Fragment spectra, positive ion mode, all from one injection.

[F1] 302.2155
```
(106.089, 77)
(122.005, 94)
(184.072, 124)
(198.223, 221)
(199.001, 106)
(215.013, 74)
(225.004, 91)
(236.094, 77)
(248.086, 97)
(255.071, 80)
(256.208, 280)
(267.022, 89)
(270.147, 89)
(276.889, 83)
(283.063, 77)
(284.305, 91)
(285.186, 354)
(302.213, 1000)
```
Precursor loses CH2O2 to 256.208. No confident formula. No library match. RT = 246 s

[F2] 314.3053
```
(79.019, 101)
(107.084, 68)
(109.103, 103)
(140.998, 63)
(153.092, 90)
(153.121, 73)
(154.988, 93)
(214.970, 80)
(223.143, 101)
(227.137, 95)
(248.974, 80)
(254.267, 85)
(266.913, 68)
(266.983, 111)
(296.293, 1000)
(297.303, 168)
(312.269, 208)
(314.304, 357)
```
Ion C19H40NO2+, likely [M+H]+ of C19H39NO2; structure open. RT = 253 s.
Annotated peaks: 314.304 C19H40NO2+ precursor; 296.293 C19H38NO+

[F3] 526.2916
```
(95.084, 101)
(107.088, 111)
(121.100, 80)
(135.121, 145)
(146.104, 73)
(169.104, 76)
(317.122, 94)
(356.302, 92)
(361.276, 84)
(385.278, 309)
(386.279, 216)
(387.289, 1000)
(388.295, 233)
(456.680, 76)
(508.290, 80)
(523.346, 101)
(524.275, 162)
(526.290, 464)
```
Tentatively the lipid LPE 22:6 (C27H44NO7P, [M+H]+). RT = 254 s.
Annotated peaks: 526.290 C27H45NO7P+ precursor; 387.289 C25H39O3+; 386.279 C21H41NO3P+; 121.100 C9H13+

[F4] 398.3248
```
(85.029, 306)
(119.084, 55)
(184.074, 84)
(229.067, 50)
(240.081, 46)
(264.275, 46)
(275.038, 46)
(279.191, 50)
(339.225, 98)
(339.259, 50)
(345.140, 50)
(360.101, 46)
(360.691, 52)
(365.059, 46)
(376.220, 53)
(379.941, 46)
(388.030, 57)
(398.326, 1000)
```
Best ion formula, uncertain: C23H44NO4+. RT = 258 s

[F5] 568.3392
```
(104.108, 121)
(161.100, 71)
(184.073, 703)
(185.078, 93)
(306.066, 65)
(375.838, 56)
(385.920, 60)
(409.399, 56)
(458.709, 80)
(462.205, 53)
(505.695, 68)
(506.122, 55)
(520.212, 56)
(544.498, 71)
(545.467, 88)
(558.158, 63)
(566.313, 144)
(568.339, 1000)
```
Tentatively the lipid LPC 22:6 (C30H50NO7P, [M+H]+). RT = 259 s.
Annotated peaks: 568.339 C30H51NO7P+ precursor; 184.073 C5H15NO4P+

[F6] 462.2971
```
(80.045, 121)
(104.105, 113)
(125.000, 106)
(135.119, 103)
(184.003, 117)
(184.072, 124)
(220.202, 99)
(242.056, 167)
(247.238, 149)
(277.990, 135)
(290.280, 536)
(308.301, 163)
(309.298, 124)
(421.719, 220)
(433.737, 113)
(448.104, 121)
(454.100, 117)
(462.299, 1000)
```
Best ion formula, uncertain: C23H45NO6P+. Another ion of the same compound would help confirm this. RT = 261 s

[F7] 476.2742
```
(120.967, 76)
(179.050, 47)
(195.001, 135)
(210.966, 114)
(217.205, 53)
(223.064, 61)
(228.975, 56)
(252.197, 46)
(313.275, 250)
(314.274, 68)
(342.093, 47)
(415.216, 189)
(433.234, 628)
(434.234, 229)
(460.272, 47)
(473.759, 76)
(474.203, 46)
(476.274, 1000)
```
Likely the lipid LPE 16:0 (C21H44NO7P, [M+Na]+). RT = 263 s.
Annotated peaks: 476.274 C21H44NNaO7P+ precursor; 433.234 C19H39NaO7P+; 313.275 C19H37O3+; 195.001 C3H9NaO6P+; 120.967 C2H2O4P+

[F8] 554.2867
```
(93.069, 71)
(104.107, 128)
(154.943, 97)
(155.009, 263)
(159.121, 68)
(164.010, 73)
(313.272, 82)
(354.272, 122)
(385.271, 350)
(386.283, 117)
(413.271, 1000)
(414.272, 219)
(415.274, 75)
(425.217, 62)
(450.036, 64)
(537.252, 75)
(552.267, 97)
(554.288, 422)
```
Best ion formula, uncertain: C26H46NNaO8P+. RT = 266 s

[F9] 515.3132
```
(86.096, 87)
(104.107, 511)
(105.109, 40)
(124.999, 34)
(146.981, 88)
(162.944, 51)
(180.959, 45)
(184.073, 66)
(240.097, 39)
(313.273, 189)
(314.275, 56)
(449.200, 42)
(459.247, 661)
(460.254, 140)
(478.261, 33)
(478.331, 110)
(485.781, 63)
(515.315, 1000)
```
Precursor loses C4H8 to 459.247. By mass alone: 104.107 C5H14NO+, 86.096 C5H12N+. Possible markers: 104.107 (choline). No confident formula. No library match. RT = 267 s

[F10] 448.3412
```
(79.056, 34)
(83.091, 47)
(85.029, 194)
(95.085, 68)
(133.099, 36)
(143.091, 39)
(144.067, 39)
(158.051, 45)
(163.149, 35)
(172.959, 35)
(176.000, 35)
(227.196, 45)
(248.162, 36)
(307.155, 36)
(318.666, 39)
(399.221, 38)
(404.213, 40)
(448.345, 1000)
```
By mass alone: 95.085 C7H11+, 85.029 C4H5O2+. No confident formula. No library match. RT = 276 s

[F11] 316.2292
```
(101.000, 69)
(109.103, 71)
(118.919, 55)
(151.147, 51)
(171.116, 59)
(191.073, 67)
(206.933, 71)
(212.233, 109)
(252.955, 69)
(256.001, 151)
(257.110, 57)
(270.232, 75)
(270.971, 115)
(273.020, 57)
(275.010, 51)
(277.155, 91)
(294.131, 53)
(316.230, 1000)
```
By mass alone: 151.147 C11H19+. No confident formula. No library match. RT = 278 s

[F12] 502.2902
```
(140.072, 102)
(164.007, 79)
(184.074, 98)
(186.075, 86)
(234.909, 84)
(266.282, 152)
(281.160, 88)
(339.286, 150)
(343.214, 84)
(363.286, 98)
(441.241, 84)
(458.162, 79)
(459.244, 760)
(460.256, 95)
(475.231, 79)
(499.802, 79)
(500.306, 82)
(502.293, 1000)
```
Ranked ion formulas (unconfirmed): C23H46NNaO7P+ (score 0.15, explains 70%). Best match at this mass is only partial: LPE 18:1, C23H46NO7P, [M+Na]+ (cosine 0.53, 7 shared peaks). RT = 280 s

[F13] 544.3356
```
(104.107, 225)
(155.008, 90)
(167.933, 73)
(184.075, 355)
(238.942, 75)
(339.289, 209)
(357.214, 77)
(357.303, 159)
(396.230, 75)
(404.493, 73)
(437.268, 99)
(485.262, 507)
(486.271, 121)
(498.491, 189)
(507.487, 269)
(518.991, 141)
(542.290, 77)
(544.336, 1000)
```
Best ion formula, uncertain: C26H52NNaO7P+. RT = 285 s

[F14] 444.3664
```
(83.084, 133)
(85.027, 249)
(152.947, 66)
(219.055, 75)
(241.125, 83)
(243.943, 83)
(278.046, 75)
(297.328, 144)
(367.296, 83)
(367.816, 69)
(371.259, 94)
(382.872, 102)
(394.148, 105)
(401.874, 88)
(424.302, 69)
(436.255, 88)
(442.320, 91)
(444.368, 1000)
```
By mass alone: 83.084 C6H11+. No confident formula. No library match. RT = 288 s

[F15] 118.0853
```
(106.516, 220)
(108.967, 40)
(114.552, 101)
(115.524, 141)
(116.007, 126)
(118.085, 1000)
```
Best ion formula, uncertain: C5H12NO2+. This scan alone may not settle the call. RT = 288 s

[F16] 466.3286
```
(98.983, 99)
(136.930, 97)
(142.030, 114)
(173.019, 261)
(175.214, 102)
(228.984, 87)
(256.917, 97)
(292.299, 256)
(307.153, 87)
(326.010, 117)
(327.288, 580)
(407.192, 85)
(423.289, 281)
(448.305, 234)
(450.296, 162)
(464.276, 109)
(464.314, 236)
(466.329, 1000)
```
Best ion formula, uncertain: C23H49NO6P+. RT = 291 s

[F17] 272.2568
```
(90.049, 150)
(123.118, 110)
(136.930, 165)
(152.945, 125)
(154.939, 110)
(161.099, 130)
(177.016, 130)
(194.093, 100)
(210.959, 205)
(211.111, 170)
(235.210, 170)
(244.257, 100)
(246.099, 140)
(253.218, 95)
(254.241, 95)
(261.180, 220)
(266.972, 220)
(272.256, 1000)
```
Best ion formula, uncertain: C16H34NO2+. This scan alone may not settle the call. Some main peaks are unassigned, so the spectrum may be mixed. RT = 297 s

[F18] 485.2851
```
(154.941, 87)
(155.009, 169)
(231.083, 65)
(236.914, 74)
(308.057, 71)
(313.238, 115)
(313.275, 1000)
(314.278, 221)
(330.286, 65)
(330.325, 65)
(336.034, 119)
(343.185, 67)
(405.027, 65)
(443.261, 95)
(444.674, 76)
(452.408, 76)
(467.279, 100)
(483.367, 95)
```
Likely the lipid LPG 16:0 (C22H45O9P, [M+H]+). RT = 298 s.
Annotated peaks: 343.185 C14H32O7P+; 313.275 C19H37O3+; 313.238 C18H33O4+; 155.009 C3H8O5P+

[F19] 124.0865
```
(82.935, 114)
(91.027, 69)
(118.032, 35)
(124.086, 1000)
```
Ion C6H10N3+, likely [M+H]+ of C6H9N3; structure open. RT = 301 s

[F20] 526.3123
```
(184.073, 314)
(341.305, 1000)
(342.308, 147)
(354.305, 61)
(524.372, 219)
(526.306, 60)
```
Tentatively the lipid LPS 18:0 (C24H48NO9P, [M+H]+). RT = 312 s.
Annotated peaks: 526.306 C24H49NO9P+ precursor; 341.305 C21H41O3+; 184.073 C5H15NO4P+

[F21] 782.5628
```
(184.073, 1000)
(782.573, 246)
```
Best ion formula, uncertain: C44H81NO8P+. Likely class: Glycerophospholipids. RT = 314 s.
Annotated peaks: 782.573 C44H81NO8P+ precursor; 184.073 C5H15NO4P+

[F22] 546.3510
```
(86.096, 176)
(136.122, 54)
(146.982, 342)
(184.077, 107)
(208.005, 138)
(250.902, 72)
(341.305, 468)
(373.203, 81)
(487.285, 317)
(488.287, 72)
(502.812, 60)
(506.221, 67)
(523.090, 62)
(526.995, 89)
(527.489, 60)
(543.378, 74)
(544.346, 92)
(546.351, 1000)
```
Tentatively the lipid LPC 18:0 or its isomer PC O-18:0 (C26H54NO7P, [M+Na]+). RT = 316 s

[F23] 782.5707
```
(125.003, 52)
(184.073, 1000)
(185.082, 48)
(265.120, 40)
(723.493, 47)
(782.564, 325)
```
Ion C44H81NO8P+, likely [M+H]+ of C44H80NO8P; structure open. Likely class: Glycerophospholipids. RT = 318 s.
Annotated peaks: 782.564 C44H81NO8P+ precursor; 723.493 C41H72O8P+; 184.073 C5H15NO4P+

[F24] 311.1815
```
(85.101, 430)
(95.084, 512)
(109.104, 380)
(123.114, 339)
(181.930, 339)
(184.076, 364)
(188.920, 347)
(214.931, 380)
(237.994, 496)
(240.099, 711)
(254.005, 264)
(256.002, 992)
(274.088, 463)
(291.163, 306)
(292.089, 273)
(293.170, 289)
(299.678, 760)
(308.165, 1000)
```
Precursor loses H2O to 293.170. By mass alone: 85.101 C6H13+. No confident formula. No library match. RT = 326 s

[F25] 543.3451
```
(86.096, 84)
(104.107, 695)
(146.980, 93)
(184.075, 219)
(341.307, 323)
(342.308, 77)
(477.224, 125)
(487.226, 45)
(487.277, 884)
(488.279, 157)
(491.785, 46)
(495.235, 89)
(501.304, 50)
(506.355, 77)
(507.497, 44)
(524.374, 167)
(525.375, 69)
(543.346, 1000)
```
By mass alone: 104.107 C5H14NO+, 86.096 C5H12N+. Possible markers: 104.107 (choline). No confident formula. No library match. RT = 327 s

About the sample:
Sample origin: Mus musculus
MS platform: Bruker impact HD (Q-TOF)
Study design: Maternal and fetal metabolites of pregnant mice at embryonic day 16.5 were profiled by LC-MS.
This injection: time: embryonic day 16.5
Project: Maternal and fetal metabolites GF/SPF E16.5 (mouse)
MassIVE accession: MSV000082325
